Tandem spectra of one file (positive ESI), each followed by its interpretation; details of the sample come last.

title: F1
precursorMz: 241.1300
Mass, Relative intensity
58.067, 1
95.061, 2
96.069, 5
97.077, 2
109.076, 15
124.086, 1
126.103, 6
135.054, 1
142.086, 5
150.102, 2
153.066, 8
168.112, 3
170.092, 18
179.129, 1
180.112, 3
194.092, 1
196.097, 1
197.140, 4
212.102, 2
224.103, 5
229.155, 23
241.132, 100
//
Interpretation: Losses from the precursor: NH3 to 224.103, CO2 to 197.140. Fragments with one fitting formula: 168.112 C8H14N3O+, 150.102 C8H12N3+, 124.086 C6H10N3+, 109.076 C6H9N2+, 97.077 C5H9N2+, 95.061 C5H7N2+. Retention 0.4 min.

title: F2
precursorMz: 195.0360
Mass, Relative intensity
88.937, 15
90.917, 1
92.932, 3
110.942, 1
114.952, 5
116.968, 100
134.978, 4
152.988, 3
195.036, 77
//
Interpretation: Likely inorganic or metal-containing ion. Estimated probability 0.80. Retention 0.8 min.

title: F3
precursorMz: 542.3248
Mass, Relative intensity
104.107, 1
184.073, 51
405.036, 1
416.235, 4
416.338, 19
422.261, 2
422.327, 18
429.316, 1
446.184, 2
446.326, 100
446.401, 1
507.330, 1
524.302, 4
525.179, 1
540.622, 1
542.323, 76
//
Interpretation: Ion formula probably C28H49NO7P+. Estimated probability 0.86. Retention 1.0 min.
Fragment ions: 422.327: C25H44NO4+ loss of C3H5O3P | 446.326: C27H44NO4+ loss of CH5O3P | 542.323: C28H49NO7P+ precursor

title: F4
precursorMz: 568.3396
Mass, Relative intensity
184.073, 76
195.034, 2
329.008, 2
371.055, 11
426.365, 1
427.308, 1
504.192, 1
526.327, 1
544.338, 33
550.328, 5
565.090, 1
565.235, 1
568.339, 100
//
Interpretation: Tentatively the lipid LPC 22:6 (C30H50NO7P, [M+H]+). Estimated probability 0.51. Retention 1.2 min.
Fragment ions: 550.328: C30H49NO6P+ loss of H2O | 568.339: C30H51NO7P+ precursor

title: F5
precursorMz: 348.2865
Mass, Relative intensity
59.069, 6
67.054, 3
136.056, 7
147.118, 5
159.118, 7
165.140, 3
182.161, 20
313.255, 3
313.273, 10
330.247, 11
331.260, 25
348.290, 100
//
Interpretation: Losses from the precursor: NH3 to 331.260. Fragments with one fitting formula: 67.054 C5H7+. Retention 1.2 min.

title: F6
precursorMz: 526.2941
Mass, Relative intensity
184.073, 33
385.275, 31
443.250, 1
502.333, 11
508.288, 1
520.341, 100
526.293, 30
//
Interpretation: Ion formula probably C27H45NO7P+. Much of the strong signal is not assigned to this ion. Retention 1.4 min.

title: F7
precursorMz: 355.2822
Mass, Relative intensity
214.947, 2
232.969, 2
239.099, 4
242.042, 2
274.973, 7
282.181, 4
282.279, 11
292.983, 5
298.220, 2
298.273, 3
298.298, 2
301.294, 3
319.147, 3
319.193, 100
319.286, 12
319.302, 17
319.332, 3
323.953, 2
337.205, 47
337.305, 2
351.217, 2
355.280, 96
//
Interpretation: Ion formula probably C19H40NaO4+. Another ion of the same compound would help confirm this. Much of the strong signal is not assigned to this ion. Retention 1.9 min.

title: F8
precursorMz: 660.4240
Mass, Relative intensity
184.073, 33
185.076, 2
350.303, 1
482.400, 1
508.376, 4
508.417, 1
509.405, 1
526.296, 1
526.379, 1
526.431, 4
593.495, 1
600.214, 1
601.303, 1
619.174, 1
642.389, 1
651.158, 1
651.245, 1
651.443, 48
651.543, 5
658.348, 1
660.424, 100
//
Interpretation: Ion formula probably C34H63NO9P+. Retention 2.2 min.

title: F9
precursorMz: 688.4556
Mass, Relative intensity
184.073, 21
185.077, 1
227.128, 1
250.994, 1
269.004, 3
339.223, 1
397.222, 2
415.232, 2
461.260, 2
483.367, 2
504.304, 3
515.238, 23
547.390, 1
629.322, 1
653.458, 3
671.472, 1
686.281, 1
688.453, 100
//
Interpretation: Ion formula probably C36H67NO9P+. Retention 2.5 min.

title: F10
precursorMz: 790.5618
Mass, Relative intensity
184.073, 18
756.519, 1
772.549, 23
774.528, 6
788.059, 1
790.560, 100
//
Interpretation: Ion formula probably C42H81NO10P+. Class: Glycerophospholipids. Estimated probability 0.81. Retention 3.4 min.
Fragment ions: 772.549: C42H79NO9P+ loss of H2O | 774.528: C41H77NO10P+ loss of CH4 | 790.560: C42H81NO10P+ precursor

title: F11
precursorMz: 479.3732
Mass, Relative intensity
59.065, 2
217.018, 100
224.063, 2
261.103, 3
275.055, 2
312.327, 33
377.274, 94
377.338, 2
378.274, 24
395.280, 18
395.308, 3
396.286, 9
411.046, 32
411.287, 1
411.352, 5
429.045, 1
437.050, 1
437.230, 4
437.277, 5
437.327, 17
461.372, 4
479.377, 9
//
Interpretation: Ion formula probably C29H51O5+. Much of the strong signal is not assigned to this ion. Retention 4.4 min.

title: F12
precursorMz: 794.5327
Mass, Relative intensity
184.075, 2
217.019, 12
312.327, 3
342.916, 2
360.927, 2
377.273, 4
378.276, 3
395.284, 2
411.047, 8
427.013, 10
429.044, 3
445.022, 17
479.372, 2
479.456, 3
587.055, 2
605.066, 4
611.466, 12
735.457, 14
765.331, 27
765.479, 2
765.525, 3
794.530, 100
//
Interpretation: Ion formula probably C42H78NNaO9P+. Another ion of the same compound would help confirm this. Retention 4.4 min.

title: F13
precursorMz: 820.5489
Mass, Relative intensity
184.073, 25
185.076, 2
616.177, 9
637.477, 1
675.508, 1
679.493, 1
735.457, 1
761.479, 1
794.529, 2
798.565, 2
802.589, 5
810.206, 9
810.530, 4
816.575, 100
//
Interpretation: Ion formula probably C46H79NO9P+. Retention 4.4 min.

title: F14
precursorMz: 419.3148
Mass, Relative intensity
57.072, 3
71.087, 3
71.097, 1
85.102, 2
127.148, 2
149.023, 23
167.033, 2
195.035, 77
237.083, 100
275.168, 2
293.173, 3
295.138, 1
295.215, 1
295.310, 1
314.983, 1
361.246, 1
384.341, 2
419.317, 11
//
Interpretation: Composition C26H43O4+; not identified further. A better scan would help confirm this. Much of the strong signal is not assigned to this ion. Retention 4.6 min.

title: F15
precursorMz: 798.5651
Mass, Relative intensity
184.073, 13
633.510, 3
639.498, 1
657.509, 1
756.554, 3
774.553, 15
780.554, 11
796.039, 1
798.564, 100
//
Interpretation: Ion formula probably C44H81NO9P+. A better scan would help confirm this. Estimated probability 0.71. Retention 4.6 min.
Fragment ions: 633.510: C39H69O6+ loss of C5H12NO3P | 756.554: C42H79NO8P+ loss of C2H2O | 780.554: C44H79NO8P+ loss of H2O | 798.564: C44H81NO9P+ precursor

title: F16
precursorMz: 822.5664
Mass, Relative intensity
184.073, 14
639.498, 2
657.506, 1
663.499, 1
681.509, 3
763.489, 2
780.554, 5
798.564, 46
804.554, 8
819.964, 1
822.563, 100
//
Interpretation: Composition C46H81NO9P+; not identified further. Retention 4.6 min.

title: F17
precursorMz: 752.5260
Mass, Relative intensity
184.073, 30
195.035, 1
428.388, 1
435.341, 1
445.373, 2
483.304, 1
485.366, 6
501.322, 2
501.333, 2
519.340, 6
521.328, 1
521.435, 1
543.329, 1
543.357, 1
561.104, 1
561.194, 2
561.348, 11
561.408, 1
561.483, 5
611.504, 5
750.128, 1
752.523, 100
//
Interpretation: Ion formula probably C42H75NO8P+. A better scan would help confirm this. Estimated probability 0.59. Retention 5.0 min.
Fragment ions: 501.333: C27H50O6P+ | 611.504: C40H67O4+ loss of C2H8NO4P | 752.523: C42H75NO8P+ precursor

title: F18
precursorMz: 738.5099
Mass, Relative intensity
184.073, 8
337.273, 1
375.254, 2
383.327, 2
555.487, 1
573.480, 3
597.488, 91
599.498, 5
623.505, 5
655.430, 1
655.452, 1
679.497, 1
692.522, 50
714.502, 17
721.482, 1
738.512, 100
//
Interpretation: Ion formula probably C41H73NO8P+. Estimated probability 0.85. Retention 5.7 min.
Fragment ions: 597.488: C39H65O4+ loss of C2H8NO4P | 738.512: C41H73NO8P+ precursor

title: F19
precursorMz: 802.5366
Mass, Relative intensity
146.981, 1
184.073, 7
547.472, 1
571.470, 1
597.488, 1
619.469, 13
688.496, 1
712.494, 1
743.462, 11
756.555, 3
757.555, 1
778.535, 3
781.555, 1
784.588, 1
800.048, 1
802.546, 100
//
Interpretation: Losses from the precursor: C3H9N to 743.462. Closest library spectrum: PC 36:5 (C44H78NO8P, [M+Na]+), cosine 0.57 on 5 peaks; too weak to name it. Retention 5.7 min.

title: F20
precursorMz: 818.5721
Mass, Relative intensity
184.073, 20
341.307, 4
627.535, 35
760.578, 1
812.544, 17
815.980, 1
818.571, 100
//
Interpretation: Ion formula probably C47H81NO8P+. A better scan would help confirm this. Estimated probability 0.78. Retention 6.0 min.
Fragment ions: 627.535: C41H71O4+ loss of C6H10NO4P | 818.571: C47H81NO8P+ precursor

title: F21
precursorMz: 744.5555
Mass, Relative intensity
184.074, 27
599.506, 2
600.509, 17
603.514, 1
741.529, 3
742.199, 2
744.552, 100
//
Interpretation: Ion formula probably C41H79NO8P+. Estimated probability 0.80. Retention 6.0 min.
Fragment ions: 599.506: C39H67O4+ loss of C2H12NO4P | 600.509: C35H71NO4P+ loss of C6H8O4 | 744.552: C41H79NO8P+ precursor

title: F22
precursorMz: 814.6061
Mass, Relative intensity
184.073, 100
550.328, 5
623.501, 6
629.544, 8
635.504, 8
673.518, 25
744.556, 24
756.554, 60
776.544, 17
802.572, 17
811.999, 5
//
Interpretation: Ion formula probably C44H85N3O8P+. Another ion of the same compound would help confirm this. Estimated probability 0.68. Retention 6.0 min.
Fragment ions: 550.328: C25H49N3O8P+ | 673.518: C38H74O7P+ loss of C6H11N3O | 744.556: C41H79NO8P+ loss of C3H6N2 | 756.554: C42H79NO8P+ loss of C2H6N2

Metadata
Sample origin: Rattus norvegicus
Preparation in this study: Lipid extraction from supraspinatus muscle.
Setting: left shoulder
Time: 30 days after surgery
Health: rotator cuff tear
Material: supraspinatus muscle
Study: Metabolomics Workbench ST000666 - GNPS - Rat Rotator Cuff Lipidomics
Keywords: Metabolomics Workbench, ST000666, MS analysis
